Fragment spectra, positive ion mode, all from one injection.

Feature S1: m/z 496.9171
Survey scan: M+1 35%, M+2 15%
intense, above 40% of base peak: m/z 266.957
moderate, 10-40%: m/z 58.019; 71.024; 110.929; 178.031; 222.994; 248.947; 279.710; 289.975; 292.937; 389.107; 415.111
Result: Likely inorganic or metal-containing ion. This scan alone may not settle the call. Confidence 0.78. RT 13.3 min. Collision energy 35.

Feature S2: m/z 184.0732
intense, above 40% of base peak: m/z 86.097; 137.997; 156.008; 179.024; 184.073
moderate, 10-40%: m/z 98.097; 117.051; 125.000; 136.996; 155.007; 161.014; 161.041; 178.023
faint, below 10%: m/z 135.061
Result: Losses from the precursor: C3H9N to 125.000, H3PO4 to 86.097. Fragments with one fitting formula: 86.097 C5H12N+. Formula: undetermined. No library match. The spectrum may be mixed. RT 13.4 min. Collision energy 35.

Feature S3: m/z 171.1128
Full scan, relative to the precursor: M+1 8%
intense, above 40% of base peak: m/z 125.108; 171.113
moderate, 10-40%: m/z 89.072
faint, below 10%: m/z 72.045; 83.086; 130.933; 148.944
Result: Losses from the precursor: CH2O2 to 125.108. Fragment formulas: 125.108 C7H13N2+, 89.072 C3H9N2O+, 83.086 C6H11+, 72.045 C3H6NO+. Ion C8H15N2O2+, likely [M+H]+ of C8H14N2O2; structure open. Confidence 0.84. RT 13.4 min. Collision energy 35.

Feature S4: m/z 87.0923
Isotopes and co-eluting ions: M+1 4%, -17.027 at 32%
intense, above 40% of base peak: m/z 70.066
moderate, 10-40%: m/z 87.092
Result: Losses from the precursor: NH3 to 70.066. Ion C4H11N2+, likely [M+H]+ of C4H10N2; structure open. Confidence 0.85. RT 13.4 min. Collision energy 35.
Ranked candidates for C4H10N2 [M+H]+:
- 2-methylprop-1-ene-1,1-diamine, CC(C)=C(N)N (0.11)
- 1-imino-2-methylpropan-2-amine, CC(C)(N)C=N (0.04)
- but-3-ene-1,1-diamine, C=CCC(N)N (0.04)
- 2-(methylideneamino)propan-2-amine, C=NC(C)(C)N (0.04)
- pyrrolidin-3-amine, NC1CCNC1 (0.03)
- something else (0.74)

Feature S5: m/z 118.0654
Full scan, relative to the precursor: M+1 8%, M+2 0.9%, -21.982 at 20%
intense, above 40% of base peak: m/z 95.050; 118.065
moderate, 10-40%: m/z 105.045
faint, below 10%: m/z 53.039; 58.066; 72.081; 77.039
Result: Fragments: 77.039 C6H5+, 53.039 C4H5+. Tentative composition C8H8N+. RT 13.4 min. Collision energy 35.

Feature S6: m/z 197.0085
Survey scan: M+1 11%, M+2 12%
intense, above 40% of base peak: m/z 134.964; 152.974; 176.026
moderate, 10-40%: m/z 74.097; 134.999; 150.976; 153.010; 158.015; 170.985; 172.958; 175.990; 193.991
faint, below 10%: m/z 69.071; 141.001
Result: Likely inorganic or metal-containing ion. This scan alone may not settle the call. Confidence 0.78. RT 13.4 min. Collision energy 35.

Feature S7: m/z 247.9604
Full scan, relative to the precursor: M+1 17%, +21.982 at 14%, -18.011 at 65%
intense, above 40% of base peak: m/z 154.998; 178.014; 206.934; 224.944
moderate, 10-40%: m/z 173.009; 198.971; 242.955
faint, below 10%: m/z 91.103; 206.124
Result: Likely inorganic or metal-containing ion. This scan alone may not settle the call. Confidence 0.78. RT 13.5 min. Collision energy 35.

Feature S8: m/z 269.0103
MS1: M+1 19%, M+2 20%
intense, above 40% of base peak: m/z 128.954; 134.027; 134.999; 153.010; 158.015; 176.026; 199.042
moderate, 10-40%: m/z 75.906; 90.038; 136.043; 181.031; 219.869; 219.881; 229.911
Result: Likely metal adduct ion. Confidence 0.51. RT 13.5 min. Collision energy 35.

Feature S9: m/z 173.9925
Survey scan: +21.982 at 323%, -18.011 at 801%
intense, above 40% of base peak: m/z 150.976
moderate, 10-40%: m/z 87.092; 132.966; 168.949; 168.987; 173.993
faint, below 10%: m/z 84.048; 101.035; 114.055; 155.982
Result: Likely inorganic or metal-containing ion. Confidence 0.80. RT 13.5 min. Collision energy 35.

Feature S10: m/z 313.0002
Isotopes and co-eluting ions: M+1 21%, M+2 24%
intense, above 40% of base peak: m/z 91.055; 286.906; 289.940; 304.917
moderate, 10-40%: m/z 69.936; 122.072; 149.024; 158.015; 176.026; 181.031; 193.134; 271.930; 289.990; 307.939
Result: Fragments with one fitting formula: 149.024 C8H5O3+, 91.055 C7H7+. Commonly read as 149.024 (phthalate), 91.055 (benzyl or tropylium), though other structures fit. Formula: undetermined. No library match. RT 13.5 min. Collision energy 35.

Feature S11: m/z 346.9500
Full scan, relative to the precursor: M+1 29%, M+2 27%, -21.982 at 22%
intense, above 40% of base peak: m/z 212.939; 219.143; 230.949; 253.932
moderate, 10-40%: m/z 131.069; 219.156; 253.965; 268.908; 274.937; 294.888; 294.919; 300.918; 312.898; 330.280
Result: Likely inorganic or metal-containing ion. Confidence 0.80. RT 13.5 min. Collision energy 35.

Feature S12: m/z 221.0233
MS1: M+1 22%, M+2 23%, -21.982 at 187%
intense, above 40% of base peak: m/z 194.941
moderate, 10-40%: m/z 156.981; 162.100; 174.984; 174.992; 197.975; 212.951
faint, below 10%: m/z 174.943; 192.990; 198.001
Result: Likely inorganic or metal-containing ion. Confidence 0.80. RT 13.6 min. Collision energy 35.

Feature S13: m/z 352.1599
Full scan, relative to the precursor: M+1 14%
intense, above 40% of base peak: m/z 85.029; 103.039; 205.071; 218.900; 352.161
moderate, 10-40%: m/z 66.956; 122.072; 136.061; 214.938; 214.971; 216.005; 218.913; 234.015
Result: Fragments with one fitting formula: 122.072 C6H8N3+, 103.039 C4H7O3+, 85.029 C4H5O2+. Formula: undetermined. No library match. RT 13.6 min. Collision energy 35.

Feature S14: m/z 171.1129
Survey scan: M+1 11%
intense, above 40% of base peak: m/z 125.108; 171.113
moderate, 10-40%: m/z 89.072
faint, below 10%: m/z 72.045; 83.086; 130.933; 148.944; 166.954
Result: Losses from the precursor: CH2O2 to 125.108. Fragment formulas: 125.108 C7H13N2+, 89.072 C3H9N2O+, 72.045 C3H6NO+. Ion C8H15N2O2+, likely [M+H]+ of C8H14N2O2; structure open. Confidence 0.83. RT 13.6 min. Collision energy 35.

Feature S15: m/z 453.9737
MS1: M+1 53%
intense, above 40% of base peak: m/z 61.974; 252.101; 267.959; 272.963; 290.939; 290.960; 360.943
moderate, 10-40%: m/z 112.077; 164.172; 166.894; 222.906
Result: Likely inorganic or metal-containing ion. Confidence 0.65. RT 13.6 min. Collision energy 35.

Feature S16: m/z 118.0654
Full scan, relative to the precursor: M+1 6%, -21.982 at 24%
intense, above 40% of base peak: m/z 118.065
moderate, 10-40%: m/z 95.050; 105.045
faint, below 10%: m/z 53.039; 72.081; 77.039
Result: Assigned ions: 77.039 C6H5+, 53.039 C4H5+. Tentative composition C8H8N+. RT 13.6 min. Collision energy 35.

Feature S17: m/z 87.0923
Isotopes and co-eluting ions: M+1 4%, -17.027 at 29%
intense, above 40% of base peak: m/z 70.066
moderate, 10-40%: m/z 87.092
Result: Losses from the precursor: NH3 to 70.066. Ion C4H11N2+, likely [M+H]+ of C4H10N2; structure open. Confidence 0.87. RT 13.6 min. Collision energy 35.

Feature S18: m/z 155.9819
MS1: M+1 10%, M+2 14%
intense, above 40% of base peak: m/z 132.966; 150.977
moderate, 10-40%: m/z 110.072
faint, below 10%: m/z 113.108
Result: Likely inorganic or metal-containing ion. Confidence 0.80. RT 13.6 min. Collision energy 35.

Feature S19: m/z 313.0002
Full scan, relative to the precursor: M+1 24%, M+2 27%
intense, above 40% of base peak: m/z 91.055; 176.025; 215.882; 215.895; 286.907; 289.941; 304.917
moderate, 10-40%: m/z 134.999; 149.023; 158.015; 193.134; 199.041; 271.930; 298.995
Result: Fragments with one fitting formula: 149.023 C8H5O3+, 91.055 C7H7+. Commonly read as 149.023 (phthalate), 91.055 (benzyl or tropylium), though other structures fit. Formula: undetermined. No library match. RT 13.7 min. Collision energy 35.

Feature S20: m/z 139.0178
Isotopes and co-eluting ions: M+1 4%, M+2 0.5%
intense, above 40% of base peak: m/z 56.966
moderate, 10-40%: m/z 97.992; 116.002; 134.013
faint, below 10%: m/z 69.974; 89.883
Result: Likely inorganic or metal-containing ion. This scan alone may not settle the call. Confidence 0.78. RT 13.8 min. Collision energy 35.

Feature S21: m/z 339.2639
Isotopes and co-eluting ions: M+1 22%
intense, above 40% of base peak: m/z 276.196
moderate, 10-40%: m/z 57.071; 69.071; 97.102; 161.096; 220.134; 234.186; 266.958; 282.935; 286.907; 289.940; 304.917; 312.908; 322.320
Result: Fragments with one fitting formula: 97.102 C7H13+. Formula: undetermined. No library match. RT 13.8 min. Collision energy 35.

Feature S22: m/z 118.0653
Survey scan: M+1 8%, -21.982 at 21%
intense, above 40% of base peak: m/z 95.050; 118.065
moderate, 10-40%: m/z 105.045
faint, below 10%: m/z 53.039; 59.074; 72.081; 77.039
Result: Fragment formulas: 77.039 C6H5+, 53.039 C4H5+. Tentative composition C8H8N+. RT 13.8 min. Collision energy 35.

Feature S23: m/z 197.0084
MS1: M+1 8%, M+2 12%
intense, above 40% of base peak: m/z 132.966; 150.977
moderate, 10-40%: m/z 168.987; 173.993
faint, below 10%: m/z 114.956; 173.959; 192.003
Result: Likely inorganic or metal-containing ion. Confidence 0.80. RT 13.8 min. Collision energy 35.

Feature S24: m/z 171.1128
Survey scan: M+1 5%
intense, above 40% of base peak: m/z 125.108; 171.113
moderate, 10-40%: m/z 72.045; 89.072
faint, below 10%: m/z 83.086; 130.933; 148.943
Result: Losses from the precursor: CH2O2 to 125.108. Fragment formulas: 125.108 C7H13N2+, 89.072 C3H9N2O+, 83.086 C6H11+, 72.045 C3H6NO+. Ion C8H15N2O2+, likely [M+H]+ of C8H14N2O2; structure open. Likely class: Carboxylic acids and derivatives. Confidence 0.84. RT 13.8 min. Collision energy 35.

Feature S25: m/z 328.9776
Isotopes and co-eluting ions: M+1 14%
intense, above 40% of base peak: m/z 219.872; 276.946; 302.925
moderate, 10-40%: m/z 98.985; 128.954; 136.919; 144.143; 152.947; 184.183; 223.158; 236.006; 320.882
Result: Likely inorganic or metal-containing ion. Confidence 0.65. RT 13.8 min. Collision energy 35.

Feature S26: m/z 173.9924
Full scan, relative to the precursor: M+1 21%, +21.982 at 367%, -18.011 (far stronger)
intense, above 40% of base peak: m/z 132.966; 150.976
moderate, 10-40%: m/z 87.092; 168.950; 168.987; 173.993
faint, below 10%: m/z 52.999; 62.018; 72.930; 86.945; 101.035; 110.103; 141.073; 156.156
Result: Likely inorganic or metal-containing ion. Confidence 0.80. RT 13.8 min. Collision energy 35.

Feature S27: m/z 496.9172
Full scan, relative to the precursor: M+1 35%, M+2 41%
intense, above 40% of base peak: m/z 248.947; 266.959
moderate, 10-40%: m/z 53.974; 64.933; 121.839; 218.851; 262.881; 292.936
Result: Likely inorganic or metal-containing ion. Confidence 0.65. RT 13.8 min. Collision energy 35.

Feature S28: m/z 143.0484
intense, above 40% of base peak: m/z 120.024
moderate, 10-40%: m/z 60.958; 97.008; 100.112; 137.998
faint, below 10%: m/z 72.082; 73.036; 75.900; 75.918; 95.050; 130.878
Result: Fragments with one fitting formula: 95.050 C6H7O+. Formula: undetermined. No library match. The spectrum may be mixed. RT 13.9 min. Collision energy 35.

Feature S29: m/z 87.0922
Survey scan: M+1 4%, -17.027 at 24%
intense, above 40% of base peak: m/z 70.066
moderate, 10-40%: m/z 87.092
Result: Losses from the precursor: NH3 to 70.066. Ion C4H11N2+, likely [M+H]+ of C4H10N2; structure open. Confidence 0.85. RT 13.9 min. Collision energy 35.
Ranked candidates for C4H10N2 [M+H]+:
- 2-methylprop-1-ene-1,1-diamine, CC(C)=C(N)N (0.11)
- 1-imino-2-methylpropan-2-amine, CC(C)(N)C=N (0.04)
- but-3-ene-1,1-diamine, C=CCC(N)N (0.04)
- 2-(methylideneamino)propan-2-amine, C=NC(C)(C)N (0.04)
- pyrrolidin-3-amine, NC1CCNC1 (0.03)
- something else (0.74)

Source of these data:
Instrument: Q Exactive
Sample metadata: method: HILIC positive mode DDA; material: standard mix of compounds in water; run type: standard; chromatography: HILIC; SeQuant ZIC- pHILIC (150 x 2.1mm,5um); sample source: Standards
Data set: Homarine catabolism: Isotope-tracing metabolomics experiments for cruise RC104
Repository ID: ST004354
